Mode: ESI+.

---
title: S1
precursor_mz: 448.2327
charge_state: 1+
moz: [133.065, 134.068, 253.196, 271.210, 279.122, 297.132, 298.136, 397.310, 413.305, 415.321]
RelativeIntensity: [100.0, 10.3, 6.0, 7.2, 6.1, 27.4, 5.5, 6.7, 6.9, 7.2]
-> Likely formula C24H30O7 ([M+NH4]+, ion C24H34NO7+). (p = 0.86). Retention 4.7 min.
Assigned peaks: 133.065 C9H9O+; 253.196 C19H25+; 279.122 C15H19O5+; 297.132 C15H21O6+

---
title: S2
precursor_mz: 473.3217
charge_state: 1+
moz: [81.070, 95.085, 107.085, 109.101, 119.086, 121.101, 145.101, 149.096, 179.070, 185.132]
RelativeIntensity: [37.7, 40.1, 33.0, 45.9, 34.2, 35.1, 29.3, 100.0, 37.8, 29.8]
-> Likely formula C29H44O5 ([M+H]+, ion C29H45O5+). (p = 0.90). Retention 4.7 min.
Assigned peaks: 81.070 C6H9+; 95.085 C7H11+; 107.085 C8H11+; 109.101 C8H13+; 119.086 C9H11+; 121.101 C9H13+; 145.101 C11H13+; 149.096 C10H13O+; 179.070 C10H11O3+; 185.132 C14H17+

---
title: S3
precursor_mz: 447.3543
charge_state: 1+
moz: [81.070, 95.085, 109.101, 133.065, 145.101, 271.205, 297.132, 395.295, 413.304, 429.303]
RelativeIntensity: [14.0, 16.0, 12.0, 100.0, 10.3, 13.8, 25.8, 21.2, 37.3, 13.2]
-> Fragments with one fitting formula: 145.101 C11H13+, 109.101 C8H13+, 95.085 C7H11+, 81.070 C6H9+. Retention 4.7 min.

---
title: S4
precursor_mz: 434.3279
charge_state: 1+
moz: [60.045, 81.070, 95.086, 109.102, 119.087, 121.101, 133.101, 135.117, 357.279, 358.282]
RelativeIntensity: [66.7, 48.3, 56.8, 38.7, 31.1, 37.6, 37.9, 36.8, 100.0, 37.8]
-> Ion formula C26H44NO4+; adduct and structure open. A better scan would help confirm this. (p = 0.97). Retention 4.7 min.
Assigned peaks: 81.070 C6H9+; 95.086 C7H11+; 121.101 C9H13+; 133.101 C10H13+; 135.117 C10H15+; 357.279 C24H37O2+

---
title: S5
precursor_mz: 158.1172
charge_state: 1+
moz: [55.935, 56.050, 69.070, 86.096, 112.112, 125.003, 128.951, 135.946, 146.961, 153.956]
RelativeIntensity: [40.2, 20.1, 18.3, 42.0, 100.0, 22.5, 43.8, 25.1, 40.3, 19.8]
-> Likely formula C8H15NO2 ([M+H]+, ion C8H16NO2+). Much of the strong signal is not assigned to this ion. Retention 4.8 min.

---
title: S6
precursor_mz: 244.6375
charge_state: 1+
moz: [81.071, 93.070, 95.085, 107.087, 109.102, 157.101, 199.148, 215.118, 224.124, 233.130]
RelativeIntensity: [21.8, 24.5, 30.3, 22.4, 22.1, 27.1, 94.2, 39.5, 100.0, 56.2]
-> Unassigned. Retention 4.8 min.

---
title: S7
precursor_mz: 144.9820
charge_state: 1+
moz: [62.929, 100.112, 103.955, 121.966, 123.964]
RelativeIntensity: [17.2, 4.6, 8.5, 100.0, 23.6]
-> Likely inorganic or metal-containing ion. (p = 0.80). Retention 4.8 min.

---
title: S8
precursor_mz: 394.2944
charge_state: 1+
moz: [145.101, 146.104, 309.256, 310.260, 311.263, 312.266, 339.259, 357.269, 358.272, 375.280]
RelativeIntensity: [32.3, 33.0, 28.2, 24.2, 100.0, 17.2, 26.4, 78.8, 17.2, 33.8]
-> Ion formula C23H40NO4+; adduct and structure open. A better scan would help confirm this. Retention 4.8 min.

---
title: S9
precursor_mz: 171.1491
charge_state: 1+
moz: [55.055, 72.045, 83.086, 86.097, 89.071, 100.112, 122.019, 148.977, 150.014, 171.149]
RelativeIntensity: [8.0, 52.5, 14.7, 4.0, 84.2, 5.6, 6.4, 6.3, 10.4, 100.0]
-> Tentatively 3-Cyclohexyl-1,1-dimethylurea, CN(C)C(=O)NC1CCCCC1 (C9H18N2O, [M+H]+). Class: Organic carbonic acids and derivatives. (p = 0.63). Retention 5.0 min.
Structure candidates for C9H18N2O [M+H]+, most likely first: 3-Cyclohexyl-1,1-dimethylurea, CN(C)C(=O)NC1CCCCC1 0.63; other 0.37
Assigned peaks: 55.055 C4H7+; 72.045 C3H6NO+; 83.086 C6H11+; 89.071 C3H9N2O+; 100.112 C6H14N+; 171.149 precursor

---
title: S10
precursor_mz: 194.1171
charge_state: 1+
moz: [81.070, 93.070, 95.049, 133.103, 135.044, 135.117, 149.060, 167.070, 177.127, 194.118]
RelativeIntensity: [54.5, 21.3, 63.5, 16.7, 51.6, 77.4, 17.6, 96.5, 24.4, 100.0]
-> Ion formula C11H16NO2+; adduct and structure open. (p = 0.94). Retention 5.0 min.
Assigned peaks: 81.070 C6H9+; 93.070 C7H9+; 95.049 C6H7O+; 135.044 C8H7O2+; 135.117 C10H15+; 149.060 C9H9O2+; 194.118 precursor

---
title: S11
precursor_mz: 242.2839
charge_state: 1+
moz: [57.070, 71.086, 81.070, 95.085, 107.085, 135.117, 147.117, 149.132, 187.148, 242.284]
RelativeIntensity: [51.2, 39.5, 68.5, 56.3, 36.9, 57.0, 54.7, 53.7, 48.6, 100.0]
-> Ion formula C16H36N+; adduct and structure open. Retention 5.0 min.

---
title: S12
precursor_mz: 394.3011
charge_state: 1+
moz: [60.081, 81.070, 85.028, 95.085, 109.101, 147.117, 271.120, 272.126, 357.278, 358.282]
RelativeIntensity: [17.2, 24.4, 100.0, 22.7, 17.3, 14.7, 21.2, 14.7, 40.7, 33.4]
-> Fragments with one fitting formula: 147.117 C11H15+, 109.101 C8H13+, 95.085 C7H11+, 85.028 C4H5O2+, 81.070 C6H9+, 60.081 C3H10N+. Often a marker: 85.028 (the acylcarnitine marker); isomers are possible. Retention 5.0 min.

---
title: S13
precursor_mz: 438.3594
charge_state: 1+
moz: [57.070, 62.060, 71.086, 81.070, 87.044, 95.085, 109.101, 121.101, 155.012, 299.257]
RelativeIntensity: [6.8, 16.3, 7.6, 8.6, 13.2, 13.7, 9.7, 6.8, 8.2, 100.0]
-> Ion formula probably C26H48NO4+. A better scan would help confirm this. (p = 0.75). Retention 5.0 min.
Assigned peaks: 57.070 C4H9+; 62.060 C2H8NO+; 71.086 C5H11+; 81.070 C6H9+; 87.044 C4H7O2+; 95.085 C7H11+; 109.101 C8H13+; 121.101 C9H13+; 299.257 C18H35O3+

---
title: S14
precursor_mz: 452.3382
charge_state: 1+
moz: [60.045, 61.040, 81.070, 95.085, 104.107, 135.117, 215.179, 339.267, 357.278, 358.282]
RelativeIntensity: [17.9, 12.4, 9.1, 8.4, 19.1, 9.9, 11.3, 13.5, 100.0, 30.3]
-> [M+NH4]+ of C26H42O5; a weak lead is CC(=O)OC1CCC2(C)C(CCC3C2CC(O)C2(C)C(C(C)CCC(=O)O)CCC32)C1 or something close to it. Class: Steroids and steroid derivatives. (p = 0.51). Retention 5.0 min.
Structure candidates for C26H42O5 [M+NH4]+, most likely first: CC(=O)OC1CC2CC(O)CCC2(C)C2CCC3(C)C(C(C)CCC(=O)O)CCC3C12 0.11; CC(=O)OC1CCC2(C)C(CCC3C2CC(O)C2(C)C(C(C)CCC(=O)O)CCC32)C1 0.10; CC(=O)OC1CCC2(C)C(C1)CC(O)C1C2CCC2(C)C(C(C)CCC(=O)O)CCC12 0.09; CC(=O)OC1CC2C(CCC3CC(O)CCC32C)C2CCC(C(C)CCC(=O)O)C12C 0.05; other 0.65
Assigned peaks: 81.070 C6H9+; 95.085 C7H11+; 135.117 C10H15+; 215.179 C16H23+; 339.267 C24H35O+; 357.278 C24H37O2+

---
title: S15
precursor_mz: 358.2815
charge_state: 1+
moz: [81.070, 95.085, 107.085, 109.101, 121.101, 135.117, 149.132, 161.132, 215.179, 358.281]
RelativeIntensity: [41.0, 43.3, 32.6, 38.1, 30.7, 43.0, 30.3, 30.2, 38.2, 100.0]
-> Fragments with one fitting formula: 161.132 C12H17+, 149.132 C11H17+, 135.117 C10H15+, 121.101 C9H13+, 109.101 C8H13+, 107.085 C8H11+, 95.085 C7H11+, 81.070 C6H9+. Retention 5.0 min.

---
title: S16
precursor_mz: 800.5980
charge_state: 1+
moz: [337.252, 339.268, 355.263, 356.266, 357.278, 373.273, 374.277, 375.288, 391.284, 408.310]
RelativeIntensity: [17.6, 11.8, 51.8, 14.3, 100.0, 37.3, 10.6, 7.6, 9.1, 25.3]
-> Ion formula probably C48H82NO8+. (p = 0.67). Retention 5.0 min.
Assigned peaks: 337.252 C24H33O+; 339.268 C24H35O+; 355.263 C24H35O2+; 357.278 C24H37O2+; 373.273 C24H37O3+; 375.288 C24H39O3+; 391.284 C24H39O4+; 408.310 C24H42NO4+

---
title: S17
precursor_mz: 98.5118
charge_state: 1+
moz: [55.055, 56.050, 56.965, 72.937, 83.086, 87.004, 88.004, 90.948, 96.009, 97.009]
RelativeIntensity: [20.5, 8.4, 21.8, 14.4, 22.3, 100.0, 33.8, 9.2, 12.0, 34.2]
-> No confident match or formula. Retention 5.0 min.

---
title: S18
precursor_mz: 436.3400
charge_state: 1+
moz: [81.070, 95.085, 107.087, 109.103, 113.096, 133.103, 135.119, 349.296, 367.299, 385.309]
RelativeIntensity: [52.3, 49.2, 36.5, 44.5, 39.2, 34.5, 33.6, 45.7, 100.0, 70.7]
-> Ion formula C26H46NO4+; adduct and structure open. A better scan would help confirm this. Retention 5.0 min.

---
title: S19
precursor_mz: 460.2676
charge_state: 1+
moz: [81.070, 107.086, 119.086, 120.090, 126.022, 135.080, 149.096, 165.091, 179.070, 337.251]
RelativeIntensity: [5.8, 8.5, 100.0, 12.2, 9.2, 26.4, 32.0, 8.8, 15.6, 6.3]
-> Ion formula probably C26H38NO6+. (p = 0.72). Retention 5.1 min.
Assigned peaks: 81.070 C6H9+; 107.086 C8H11+; 119.086 C9H11+; 135.080 C9H11O+; 149.096 C10H13O+; 165.091 C10H13O2+; 179.070 C10H11O3+; 337.251 C24H33O+

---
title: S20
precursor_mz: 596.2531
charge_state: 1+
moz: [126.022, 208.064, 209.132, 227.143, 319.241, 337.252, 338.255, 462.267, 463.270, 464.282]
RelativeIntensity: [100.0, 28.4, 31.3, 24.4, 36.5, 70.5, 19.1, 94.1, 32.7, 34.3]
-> [M+H]+ of C26H45NO10S2; a weak lead is 3-Sulfocholyltaurine, CC(CCC(=O)NCCS(=O)(=O)O)C1CCC2C3C(O)CC4CC(OS(=O)(=O)O)CCC4(C)C3CC(O)C12C or something close to it. Class: Steroids and steroid derivatives. (p = 0.52). Retention 5.1 min.
Structure candidates for C26H45NO10S2 [M+H]+, most likely first: 3-Sulfocholyltaurine, CC(CCC(=O)NCCS(=O)(=O)O)C1CCC2C3C(O)CC4CC(OS(=O)(=O)O)CCC4(C)C3CC(O)C12C 0.40; CC(CCC(=O)NCCS(=O)(=O)O)C1CCC2C3C(OS(=O)(=O)O)CC4CC(O)CCC4(C)C3CC(O)C12C 0.13; CC(CCC(=O)NCCS(=O)(=O)O)C1CCC2C3C(OS(=O)(=O)O)C(O)C4CC(O)CCC4(C)C3CCC12C 0.06; other 0.41
Assigned peaks: 126.022 C2H8NO3S+; 208.064 C7H14NO4S+; 209.132 C16H17+; 227.143 C16H19O+; 319.241 C24H31+; 337.252 C24H33O+; 462.267 C22H40NO9+; 464.282 C22H42NO9+

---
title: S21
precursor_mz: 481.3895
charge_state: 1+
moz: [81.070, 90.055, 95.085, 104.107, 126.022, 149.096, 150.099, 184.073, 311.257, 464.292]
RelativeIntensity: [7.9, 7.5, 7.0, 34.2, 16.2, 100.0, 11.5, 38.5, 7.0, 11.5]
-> Fragments with one fitting formula: 104.107 C5H14NO+, 95.085 C7H11+, 90.055 C3H8NO2+, 81.070 C6H9+. Often a marker: 104.107 (choline); isomers are possible. Retention 5.1 min.

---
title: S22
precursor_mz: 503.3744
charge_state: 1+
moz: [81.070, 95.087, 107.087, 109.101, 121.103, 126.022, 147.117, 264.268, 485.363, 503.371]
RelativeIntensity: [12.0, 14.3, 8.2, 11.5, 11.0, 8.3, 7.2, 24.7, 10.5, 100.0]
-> Ion formula probably C31H51O5+. A better scan would help confirm this. Retention 5.1 min.

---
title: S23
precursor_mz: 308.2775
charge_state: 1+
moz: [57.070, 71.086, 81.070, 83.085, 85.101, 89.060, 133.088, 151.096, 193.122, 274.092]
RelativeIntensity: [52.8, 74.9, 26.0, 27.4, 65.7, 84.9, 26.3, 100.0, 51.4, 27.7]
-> [M+NH4]+ of C16H34O4; a weak lead is 2-[2-(2-decoxyethoxy)ethoxy]ethanol, CCCCCCCCCCOCCOCCOCCO or something close to it. Class: Organooxygen compounds. (p = 0.50). Retention 5.2 min.
Structure candidates for C16H34O4 [M+NH4]+, most likely first: 2-[2-(2-decoxyethoxy)ethoxy]ethanol, CCCCCCCCCCOCCOCCOCCO 0.38; 2-[2-[2-(7-methylnonoxy)ethoxy]ethoxy]ethanol, CCC(C)CCCCCCOCCOCCOCCO 0.04; 2-[2-[2-(8-methylnonoxy)ethoxy]ethoxy]ethanol, CC(C)CCCCCCCOCCOCCOCCO 0.04; 2-[2-[2-(3-methylnonoxy)ethoxy]ethoxy]ethanol, CCCCCCC(C)CCOCCOCCOCCO 0.03; other 0.51
Assigned peaks: 57.070 C4H9+; 71.086 C5H11+; 81.070 C6H9+; 83.085 C6H11+; 85.101 C6H13+; 151.096 C6H15O4+

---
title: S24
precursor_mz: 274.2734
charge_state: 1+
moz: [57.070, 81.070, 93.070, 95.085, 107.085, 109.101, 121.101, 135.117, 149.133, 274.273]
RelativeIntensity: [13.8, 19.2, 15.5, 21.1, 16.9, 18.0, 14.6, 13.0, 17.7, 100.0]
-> Ion formula probably C16H36NO2+. (p = 0.85). Retention 5.2 min.
Assigned peaks: 57.070 C4H9+; 81.070 C6H9+; 93.070 C7H9+; 95.085 C7H11+; 107.085 C8H11+; 109.101 C8H13+; 121.101 C9H13+; 135.117 C10H15+; 149.133 C11H17+; 274.273 precursor

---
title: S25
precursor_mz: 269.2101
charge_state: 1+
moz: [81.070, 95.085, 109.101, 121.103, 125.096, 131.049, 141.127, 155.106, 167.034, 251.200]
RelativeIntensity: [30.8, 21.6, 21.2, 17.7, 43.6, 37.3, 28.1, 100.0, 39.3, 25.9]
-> Tentatively the lipid FA 16:2;O (C16H28O3, [M+H]+). (p = 0.54). Retention 5.2 min.
Assigned peaks: 81.070 C6H9+; 95.085 C7H11+; 109.101 C8H13+; 125.096 C8H13O+; 141.127 C9H17O+; 155.106 C9H15O2+; 251.200 C16H27O2+

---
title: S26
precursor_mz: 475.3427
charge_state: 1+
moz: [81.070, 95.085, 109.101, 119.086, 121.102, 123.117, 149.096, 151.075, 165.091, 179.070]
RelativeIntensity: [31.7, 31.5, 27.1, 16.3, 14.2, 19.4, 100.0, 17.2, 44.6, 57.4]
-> Likely formula C29H46O5 ([M+H]+, ion C29H47O5+). (p = 0.76). Retention 5.2 min.
Assigned peaks: 81.070 C6H9+; 95.085 C7H11+; 109.101 C8H13+; 119.086 C9H11+; 123.117 C9H15+; 149.096 C10H13O+; 151.075 C9H11O2+; 165.091 C10H13O2+; 179.070 C10H11O3+

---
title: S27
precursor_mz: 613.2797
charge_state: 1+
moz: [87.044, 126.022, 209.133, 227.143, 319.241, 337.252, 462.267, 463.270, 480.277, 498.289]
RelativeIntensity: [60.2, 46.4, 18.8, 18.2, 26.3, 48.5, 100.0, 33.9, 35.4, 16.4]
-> Ion formula probably C26H49N2O10S2+. (p = 0.69). Retention 5.2 min.
Structure candidates for C26H45NO10S2 [M+NH4]+, most likely first: 3-Sulfocholyltaurine, CC(CCC(=O)NCCS(=O)(=O)O)C1CCC2C3C(O)CC4CC(OS(=O)(=O)O)CCC4(C)C3CC(O)C12C 0.17; CC(CCC(=O)NCCS(=O)(=O)O)C1CCC2C3C(OS(=O)(=O)O)C(O)C4CC(O)CCC4(C)C3CCC12C 0.05; CC(CCC(=O)NCCS(=O)(=O)O)C1CCC2C3C(OS(=O)(=O)O)CC4CC(O)CCC4(C)C3CC(O)C12C 0.05; other 0.73
Assigned peaks: 87.044 C4H7O2+; 126.022 C2H8NO3S+; 227.143 C16H19O+; 462.267 C22H40NO9+; 480.277 C22H42NO10+; 498.289 C23H48NO6S2+

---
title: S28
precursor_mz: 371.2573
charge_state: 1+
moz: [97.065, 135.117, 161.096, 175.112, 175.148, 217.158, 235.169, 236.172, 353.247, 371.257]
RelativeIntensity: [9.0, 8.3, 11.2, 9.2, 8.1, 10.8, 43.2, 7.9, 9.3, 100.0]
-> [M+H]+ of C24H34O3, probably 3-oxochola-4,6-dien-24-oate, CC(CCC(=O)O)C1CCC2C3C=CC4=CC(=O)CCC4(C)C3CCC12C. Class: Steroids and steroid derivatives. (p = 0.86). Retention 5.2 min.
Structure candidates for C24H34O3 [M+H]+, most likely first: 3-oxochola-4,6-dien-24-oate, CC(CCC(=O)O)C1CCC2C3C=CC4=CC(=O)CCC4(C)C3CCC12C 0.86; C=CCC1CC2=CC(=O)CCC2(C)C2CCC3(C)C(CC(=O)O)CCC3C12 0.03; other 0.11
Assigned peaks: 97.065 C6H9O+; 135.117 C10H15+; 161.096 C11H13O+; 175.112 C12H15O+; 175.148 C13H19+; 217.158 C15H21O+; 235.169 C15H23O2+; 353.247 C24H33O2+; 371.257 precursor

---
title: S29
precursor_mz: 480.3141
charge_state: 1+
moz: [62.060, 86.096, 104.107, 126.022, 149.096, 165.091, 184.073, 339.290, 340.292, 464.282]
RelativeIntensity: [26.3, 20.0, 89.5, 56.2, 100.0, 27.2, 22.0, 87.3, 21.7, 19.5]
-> Formula candidates: C27H46NO4S+ 0.73. Top candidate: [M+H]+ of C27H45NO4S. Under C27H46NO4S+: fragments: 464.282 C26H42NO4S+, 339.290 C21H39O3+, 165.091 C10H13O2+, 149.096 C10H13O+, 126.022 C2H8NO3S+, 104.107 C5H14NO+, 86.096 C5H12N+, 62.060 C2H8NO+. Retention 5.2 min.

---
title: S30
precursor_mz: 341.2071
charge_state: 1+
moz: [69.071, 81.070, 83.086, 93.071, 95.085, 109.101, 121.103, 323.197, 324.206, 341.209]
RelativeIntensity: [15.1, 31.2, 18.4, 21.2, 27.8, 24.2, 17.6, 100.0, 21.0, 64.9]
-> Likely formula C20H30O3 ([M+Na]+, ion C20H30NaO3+). A better scan would help confirm this. (p = 0.73). Retention 5.2 min.
Assigned peaks: 69.071 C5H9+; 81.070 C6H9+; 83.086 C6H11+; 93.071 C7H9+; 95.085 C7H11+; 109.101 C8H13+; 323.197 C20H28NaO2+; 324.206 C20H29NaO2+•; 341.209 precursor

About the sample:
Species: Mus musculus
Acquired on: Q-Exactive
Preparation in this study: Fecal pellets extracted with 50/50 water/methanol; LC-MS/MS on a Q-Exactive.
Genotype: LDLR knockout
Dose: 4 weeks
Cage: 10
Extract: 50/50 water/methanol
Material: feces
Time: collection 6
Setting: In chamber
Medium: high-fat diet
Treatment: intermittent hypoxia (IHH)
Latitude and longitude as deposited: 32.84 N, 117.26 W
Data set: Mouse Fecal Metabolites
